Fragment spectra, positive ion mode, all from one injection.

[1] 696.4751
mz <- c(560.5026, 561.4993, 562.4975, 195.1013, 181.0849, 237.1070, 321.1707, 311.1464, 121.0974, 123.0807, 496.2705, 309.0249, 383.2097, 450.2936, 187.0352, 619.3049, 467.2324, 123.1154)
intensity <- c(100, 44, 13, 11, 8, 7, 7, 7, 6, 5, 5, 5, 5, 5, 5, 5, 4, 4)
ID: Fragments with one fitting formula: 123.0807 C8H11O+, 121.0974 C4H13N2O2+. Formula: undetermined. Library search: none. Retention 12.0 min.

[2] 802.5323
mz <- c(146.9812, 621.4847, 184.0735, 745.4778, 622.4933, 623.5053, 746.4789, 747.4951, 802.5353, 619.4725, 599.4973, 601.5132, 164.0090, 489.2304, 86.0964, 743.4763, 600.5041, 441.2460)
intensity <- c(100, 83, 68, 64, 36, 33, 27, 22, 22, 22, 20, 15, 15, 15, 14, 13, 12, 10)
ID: Likely the lipid PC 36:5 (C44H78NO8P, [M+Na]+). Retention 13.1 min.
Fragment ions: 802.5353 C44H78NNaO8P+ precursor | 745.4778 C41H71NaO8P+ (loss of C3H7N) | 622.4933 C35H70NNaO4P+ | 164.0090 C2H8NNaO4P+ | 146.9812 C2H5NaO4P+ | 86.0964 C5H12N+

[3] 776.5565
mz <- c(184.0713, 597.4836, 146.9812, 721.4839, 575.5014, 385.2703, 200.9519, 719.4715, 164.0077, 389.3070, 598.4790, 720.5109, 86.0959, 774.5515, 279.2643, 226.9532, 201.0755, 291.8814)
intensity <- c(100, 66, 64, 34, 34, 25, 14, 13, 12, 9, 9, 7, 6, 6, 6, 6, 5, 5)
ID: Ion formula probably C45H79NO7P+. A better scan would help confirm this. Retention 13.2 min.

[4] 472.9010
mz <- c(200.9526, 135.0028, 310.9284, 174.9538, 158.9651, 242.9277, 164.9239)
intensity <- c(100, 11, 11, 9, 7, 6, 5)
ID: Reads as inorganic or metal-containing ion. Retention 13.2 min.

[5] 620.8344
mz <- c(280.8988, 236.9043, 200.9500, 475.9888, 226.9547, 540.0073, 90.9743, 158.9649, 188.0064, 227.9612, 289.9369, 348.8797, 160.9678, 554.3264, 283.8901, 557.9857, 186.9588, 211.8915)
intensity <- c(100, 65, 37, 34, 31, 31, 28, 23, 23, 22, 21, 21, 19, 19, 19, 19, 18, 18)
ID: Reads as inorganic or metal-containing ion. Retention 13.3 min.

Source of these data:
Source: Mus musculus
Instrument: maXis 4G
Study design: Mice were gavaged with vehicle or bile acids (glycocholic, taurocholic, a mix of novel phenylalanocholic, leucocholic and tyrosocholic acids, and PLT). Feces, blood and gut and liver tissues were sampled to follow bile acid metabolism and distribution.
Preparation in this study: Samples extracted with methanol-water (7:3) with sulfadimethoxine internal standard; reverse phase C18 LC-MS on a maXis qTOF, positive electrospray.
Treatment: glycocholic acid gavage
Material: esophagus
Extract: methanol-water (7:3)
Data set: Bile acids gavage experiment
